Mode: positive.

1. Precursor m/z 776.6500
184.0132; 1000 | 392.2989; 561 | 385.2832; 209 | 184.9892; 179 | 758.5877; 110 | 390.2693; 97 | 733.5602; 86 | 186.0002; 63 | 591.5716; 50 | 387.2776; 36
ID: Best ion formula, uncertain: C44H91NO7P+. This scan alone may not settle the call. Retention 52.6 min.

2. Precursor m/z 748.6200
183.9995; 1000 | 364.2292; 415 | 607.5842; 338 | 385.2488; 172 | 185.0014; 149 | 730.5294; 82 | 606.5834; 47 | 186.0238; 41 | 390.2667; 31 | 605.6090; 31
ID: A weak lead: PC O-34:0, C42H86NO7P, [M+H]+. Retention 52.7 min.
Fragment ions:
- m/z 606.5834 C39H76NO3+
- m/z 385.2488 C21H38O4P+
- m/z 183.9995 C3H7NO6P+

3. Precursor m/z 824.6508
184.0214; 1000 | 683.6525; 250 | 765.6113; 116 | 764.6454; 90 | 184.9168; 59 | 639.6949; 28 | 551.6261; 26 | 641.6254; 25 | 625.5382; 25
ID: Best ion formula, uncertain: C48H91NO7P+. This scan alone may not settle the call. Some main peaks are unassigned, so the spectrum may be mixed. Retention 52.7 min.

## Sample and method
Sample origin: Homo sapiens
Acquired on: LTQ Orbitrap Velos
Preparation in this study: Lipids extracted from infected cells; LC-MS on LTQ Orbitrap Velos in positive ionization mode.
Treatment: icSARS-CoV delta ORF6 mutant infection
Time: 0 h post-infection
Dose: MOI 5
Method: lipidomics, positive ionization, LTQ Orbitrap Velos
Material: cells
Strain: 2B4
Dataset: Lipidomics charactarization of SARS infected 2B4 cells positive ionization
Tags: proteomics
Repository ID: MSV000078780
